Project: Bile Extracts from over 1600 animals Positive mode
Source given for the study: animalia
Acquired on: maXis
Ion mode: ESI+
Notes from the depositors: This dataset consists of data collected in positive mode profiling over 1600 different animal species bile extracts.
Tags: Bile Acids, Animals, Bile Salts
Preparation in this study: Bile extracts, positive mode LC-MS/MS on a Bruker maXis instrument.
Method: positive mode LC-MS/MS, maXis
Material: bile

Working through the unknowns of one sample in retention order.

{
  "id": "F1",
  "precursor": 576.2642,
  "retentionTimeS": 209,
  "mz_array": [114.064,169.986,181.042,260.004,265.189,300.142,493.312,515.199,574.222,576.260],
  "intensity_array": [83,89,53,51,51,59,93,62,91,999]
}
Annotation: Tentative composition C30H35N6O6+. The selected precursor is its M+1 isotope peak.

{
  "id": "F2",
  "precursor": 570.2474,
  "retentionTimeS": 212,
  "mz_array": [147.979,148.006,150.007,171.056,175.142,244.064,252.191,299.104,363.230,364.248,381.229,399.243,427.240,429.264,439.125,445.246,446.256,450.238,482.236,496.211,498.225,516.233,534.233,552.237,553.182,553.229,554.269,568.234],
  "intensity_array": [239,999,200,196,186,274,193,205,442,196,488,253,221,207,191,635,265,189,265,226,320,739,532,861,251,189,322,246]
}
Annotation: Likely formula C26H45NO8S ([M+K]+, ion C26H45KNO8S+). Class: Steroids and steroid derivatives. This ion alone may not settle the call.
Peak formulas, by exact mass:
  552.237 C26H43KNO7S+
  496.211 C23H39KNO6S+
  482.236 C23H41KNO5S+
  427.240 C25H40KOS+
  244.064 C10H14NO4S+
  171.056 C10H12K+
  148.006 C4H6NO3S+
  147.979 C5H3KNO2+

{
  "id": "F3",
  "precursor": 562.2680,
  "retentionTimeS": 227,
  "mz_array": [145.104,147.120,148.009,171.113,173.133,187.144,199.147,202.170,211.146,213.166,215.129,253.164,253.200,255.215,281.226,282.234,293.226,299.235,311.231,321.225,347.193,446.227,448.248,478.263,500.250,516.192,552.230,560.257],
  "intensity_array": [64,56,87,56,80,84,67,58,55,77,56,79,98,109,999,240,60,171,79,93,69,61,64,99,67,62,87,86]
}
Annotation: Tentative composition C26H44NO10S+. This ion alone may not settle the call.
Peak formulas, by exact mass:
  299.235 C21H31O+
  293.226 C22H29+
  281.226 C21H29+
  255.215 C16H31S+
  253.200 C16H29S+
  253.164 C11H25O6+
  215.129 C11H19O4+
  213.166 C13H25S+
  211.146 C16H19+
  199.147 C15H19+
  173.133 C13H17+
  147.120 C8H19S+
  145.104 C8H17S+

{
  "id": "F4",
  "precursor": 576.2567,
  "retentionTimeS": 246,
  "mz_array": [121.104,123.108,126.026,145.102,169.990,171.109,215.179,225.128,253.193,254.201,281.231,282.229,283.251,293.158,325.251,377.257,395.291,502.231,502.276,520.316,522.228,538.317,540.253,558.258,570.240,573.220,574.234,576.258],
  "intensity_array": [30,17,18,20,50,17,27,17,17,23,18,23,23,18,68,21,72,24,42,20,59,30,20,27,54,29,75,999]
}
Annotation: Precursor loses 3 H2O to 522.228. Formula: undetermined. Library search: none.

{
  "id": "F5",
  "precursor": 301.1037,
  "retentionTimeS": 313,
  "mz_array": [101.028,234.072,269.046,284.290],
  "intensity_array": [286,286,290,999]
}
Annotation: Tentative composition C17H17O5+. Possibly formed in the source. Some main peaks are unassigned, so the spectrum may be mixed.

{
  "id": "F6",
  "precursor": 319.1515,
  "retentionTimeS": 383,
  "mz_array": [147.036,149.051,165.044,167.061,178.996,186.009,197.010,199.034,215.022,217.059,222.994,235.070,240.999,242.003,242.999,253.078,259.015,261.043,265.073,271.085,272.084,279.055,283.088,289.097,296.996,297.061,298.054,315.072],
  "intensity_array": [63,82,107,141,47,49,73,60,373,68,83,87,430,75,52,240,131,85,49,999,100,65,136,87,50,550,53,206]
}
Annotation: Tentative composition C16H24NaO5+. This ion alone may not settle the call. Some main peaks are unassigned, so the spectrum may be mixed.

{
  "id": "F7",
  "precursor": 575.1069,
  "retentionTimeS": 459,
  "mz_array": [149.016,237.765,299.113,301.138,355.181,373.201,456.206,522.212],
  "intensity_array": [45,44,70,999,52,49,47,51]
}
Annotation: Candidate ion formulas, none certain: C23H29O13P2+ (75% of fragment height). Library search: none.

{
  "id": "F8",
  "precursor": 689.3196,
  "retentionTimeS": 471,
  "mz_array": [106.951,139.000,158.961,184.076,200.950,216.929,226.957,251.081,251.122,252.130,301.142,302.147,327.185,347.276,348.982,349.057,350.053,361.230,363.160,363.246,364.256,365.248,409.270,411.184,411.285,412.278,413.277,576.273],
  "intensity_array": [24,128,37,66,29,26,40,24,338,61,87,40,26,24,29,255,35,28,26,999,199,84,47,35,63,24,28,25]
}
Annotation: Formula: undetermined. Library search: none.

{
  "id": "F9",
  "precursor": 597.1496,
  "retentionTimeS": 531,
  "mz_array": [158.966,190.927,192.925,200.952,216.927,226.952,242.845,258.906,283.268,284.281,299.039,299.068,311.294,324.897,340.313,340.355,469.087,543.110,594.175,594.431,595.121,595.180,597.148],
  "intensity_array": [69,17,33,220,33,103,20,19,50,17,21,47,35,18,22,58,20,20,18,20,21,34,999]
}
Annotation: Reads as siloxane background ion. A better scan would help confirm this.

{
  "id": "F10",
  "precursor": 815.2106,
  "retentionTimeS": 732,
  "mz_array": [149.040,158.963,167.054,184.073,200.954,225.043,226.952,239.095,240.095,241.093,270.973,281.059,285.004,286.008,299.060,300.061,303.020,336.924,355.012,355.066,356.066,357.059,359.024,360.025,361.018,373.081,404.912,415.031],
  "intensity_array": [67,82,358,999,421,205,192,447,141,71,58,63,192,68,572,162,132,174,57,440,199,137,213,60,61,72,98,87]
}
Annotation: Reads as siloxane background ion. A better scan would help confirm this.

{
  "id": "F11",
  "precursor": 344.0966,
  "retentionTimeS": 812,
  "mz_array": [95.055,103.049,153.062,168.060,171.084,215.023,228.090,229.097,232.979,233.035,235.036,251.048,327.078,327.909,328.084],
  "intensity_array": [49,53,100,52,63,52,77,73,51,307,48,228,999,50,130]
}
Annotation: Reads as metal adduct ion.
